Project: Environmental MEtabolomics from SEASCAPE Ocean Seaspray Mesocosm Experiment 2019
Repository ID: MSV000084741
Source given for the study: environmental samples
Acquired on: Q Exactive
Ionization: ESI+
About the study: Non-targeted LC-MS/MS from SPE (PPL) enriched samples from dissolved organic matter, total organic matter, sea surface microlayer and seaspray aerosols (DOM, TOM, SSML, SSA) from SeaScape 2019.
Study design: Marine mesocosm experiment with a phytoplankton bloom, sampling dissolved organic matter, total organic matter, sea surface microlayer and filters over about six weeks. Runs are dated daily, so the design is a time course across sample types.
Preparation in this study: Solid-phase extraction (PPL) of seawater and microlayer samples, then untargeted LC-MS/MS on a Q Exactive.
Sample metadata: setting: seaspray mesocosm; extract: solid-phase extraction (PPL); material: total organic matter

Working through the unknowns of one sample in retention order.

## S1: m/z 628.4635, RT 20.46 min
W ≤ 5 %: 161.081 [C7H13O4+]	167.859	245.985	417.169
M 5–20 %: 57.070 [C4H9+]	59.049 [C3H7O+]	71.086 [C5H11+]	85.101 [C6H13+]	89.060 [C4H9O2+]	133.086 [C6H13O3+]
S > 20 %: 117.055 [C5H9O3+]
Annotation: [M+NH4]+ of C31H62O11; a weak lead is CCCCCCCCCCCCOCCOCCOCCOCCOCCOCCOCCOCCOCC(=O)OC or something close to it. Class: Carboxylic acids and derivatives. (p = 0.65).
Possible structures for C31H62O11 [M+NH4]+ (probability): 65% CCCCCCCCCCCCOCCOCCOCCOCCOCCOCCOCCOCCOCC(=O)OC; 35% not listed

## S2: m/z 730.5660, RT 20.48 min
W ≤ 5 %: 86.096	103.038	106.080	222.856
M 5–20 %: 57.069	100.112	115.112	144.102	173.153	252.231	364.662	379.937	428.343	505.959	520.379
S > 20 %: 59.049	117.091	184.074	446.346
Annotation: Fragments with one fitting formula: 173.153 C10H21O2+, 144.102 C7H14NO2+, 117.091 C6H13O2+, 115.112 C7H15O+, 100.112 C6H14N+, 59.049 C3H7O+.

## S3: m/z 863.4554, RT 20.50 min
M 5–20 %: 104.107	173.831	197.142	259.882	270.241	367.228	393.156	425.234	429.893	448.524	489.029	566.530
S > 20 %: 321.166	349.167	365.158 [C17H26NaO7+]	393.247	395.220 [C23H32NaO4+]	521.302 [C34H42NaO3+]	693.430	694.433	737.427 [C43H61O10+]	738.432
Annotation: C47H68NaO13+; most likely C47H68O13 as [M+Na]+. No structure assigned. This ion alone may not settle the call. (p = 0.87)

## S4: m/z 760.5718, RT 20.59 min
M 5–20 %: 72.081 [C4H10N+]	79.054 [C6H7+]	81.070 [C6H9+]	85.101 [C6H13+]	91.054 [C7H7+]	93.070 [C7H9+]	95.086 [C7H11+]	105.070 [C8H9+]	109.101 [C8H13+]	119.086 [C9H11+]	131.086 [C10H11+]	160.097 [C7H14NO3+]	232.155 [C11H22NO4+]	285.242 [C17H33O3+]	313.274 [C19H37O3+]	458.348 [C25H48NO6+]	487.384	504.333 [C29H46NO6+]
S > 20 %: 104.107 [C5H14NO+]	132.102 [C6H14NO2+]	192.123 [C8H18NO4+]	486.379 [C27H52NO6+]
Annotation: C45H78NO8+; most likely C45H77NO8 as [M+H]+. No structure assigned. Class: Glycerolipids. (p = 0.73)

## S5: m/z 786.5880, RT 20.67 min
M 5–20 %: 67.054 [C5H7+]	71.086 [C5H11+]	79.054 [C6H7+]	81.070 [C6H9+]	85.101 [C6H13+]	93.070 [C7H9+]	105.070 [C8H9+]	107.086 [C8H11+]	109.101 [C8H13+]	117.070 [C9H9+]	119.086 [C9H11+]	131.086 [C10H11+]	145.102 [C11H13+]	459.350
S > 20 %: 72.081 [C4H10N+]	91.054 [C7H7+]	95.085 [C7H11+]	104.107 [C5H14NO+]	160.097 [C7H14NO3+]	192.123 [C8H18NO4+]	458.348 [C25H48NO6+]	558.382
Annotation: Tentative composition C47H80NO8+.

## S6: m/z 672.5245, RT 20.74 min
W ≤ 5 %: 57.069 [C4H9+]	99.116	107.070	117.092	125.033	131.902	138.980	185.845	270.882	454.318	629.629	640.342	644.193	658.525
M 5–20 %: 71.086 [C5H11+]	85.101 [C6H13+]	133.086 [C6H13O3+]	178.107 [C7H16NO4+]	444.342
S > 20 %: 89.060 [C4H9O2+]	104.107	132.102
Annotation: Tentative composition C34H74NO11+. A better scan would help confirm this. (p = 0.75)

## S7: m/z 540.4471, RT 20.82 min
W ≤ 5 %: 69.070	73.065	83.085	87.044 [C4H7O2+]	97.101	99.117	111.117	117.091	130.087	284.297	311.296
M 5–20 %: 57.070 [C4H9+]	107.070 [C4H11O3+]	177.112	256.263 [C16H34NO+]
S > 20 %: 71.085 [C5H11+]	85.101 [C6H13+]	89.060	133.086
Annotation: [M+NH4]+ of C28H58O8; a weak lead is CCCCCCCCCCCCCCOCCOCCOCCOCCOCCOCCOCCO or something close to it. Class: Organooxygen compounds. (p = 0.52).
Possible structures for C28H58O8 [M+NH4]+ (probability): 45% CCCCCCCCCCCCCCOCCOCCOCCOCCOCCOCCOCCO; 55% not listed

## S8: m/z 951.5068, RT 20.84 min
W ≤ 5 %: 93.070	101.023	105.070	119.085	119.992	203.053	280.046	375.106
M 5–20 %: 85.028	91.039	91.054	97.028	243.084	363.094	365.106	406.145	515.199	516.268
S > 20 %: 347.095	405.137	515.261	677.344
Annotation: Fragments with one fitting formula: 97.028 C5H5O2+, 91.054 C7H7+, 91.039 C3H7O3+, 85.028 C4H5O2+.

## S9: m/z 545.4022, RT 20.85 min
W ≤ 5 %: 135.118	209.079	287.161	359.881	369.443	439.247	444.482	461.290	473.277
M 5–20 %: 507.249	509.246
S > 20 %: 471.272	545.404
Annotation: The ion is C28H58NaO8+. This ion alone may not settle the call.

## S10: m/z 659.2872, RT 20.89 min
M 5–20 %: 96.016	99.031	110.917	133.099	152.124	173.131	180.216	181.144	216.134	219.806	348.909	392.175 [C21H29O5P+•]	393.434	507.091	646.272
S > 20 %: 391.165
Annotation: Tentatively CC(C)(C)c1ccc(OP2(=O)OCC3(CO2)COP(=O)(Oc2ccc(C(C)(C)C)cc2C(C)(C)C)OC3)c(C(C)(C)C)c1 (C33H50O8P2, [M+Na]+). This ion alone may not settle the call. (p = 0.60)

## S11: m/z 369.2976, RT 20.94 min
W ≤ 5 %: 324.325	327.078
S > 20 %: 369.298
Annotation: The ion is C20H42NaO4+. This ion alone may not settle the call.

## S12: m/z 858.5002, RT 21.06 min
W ≤ 5 %: 79.054	81.070	93.070	95.086	98.060	105.070	121.101	195.102	627.144
M 5–20 %: 116.071	130.086	184.073
S > 20 %: 144.066	158.081 [C7H12NO3+]	218.103 [C9H16NO5+]
Annotation: The ion is C47H72NO13+. A better scan would help confirm this. (p = 0.94)

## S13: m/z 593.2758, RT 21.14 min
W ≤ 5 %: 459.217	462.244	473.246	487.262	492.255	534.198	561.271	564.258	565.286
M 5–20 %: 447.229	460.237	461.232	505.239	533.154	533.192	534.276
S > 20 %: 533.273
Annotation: Tentative composition C35H37N4O5+. This ion alone may not settle the call.

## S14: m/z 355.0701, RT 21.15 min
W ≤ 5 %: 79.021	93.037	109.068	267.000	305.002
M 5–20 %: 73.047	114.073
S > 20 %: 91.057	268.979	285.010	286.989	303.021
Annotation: Reads as siloxane background ion. (p = 0.95)

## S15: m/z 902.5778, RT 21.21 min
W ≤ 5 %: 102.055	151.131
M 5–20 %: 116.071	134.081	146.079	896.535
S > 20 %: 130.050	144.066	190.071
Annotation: Fragments with one fitting formula: 144.066 C6H10NO3+, 134.081 C5H12NO3+, 130.050 C5H8NO3+, 116.071 C5H10NO2+.
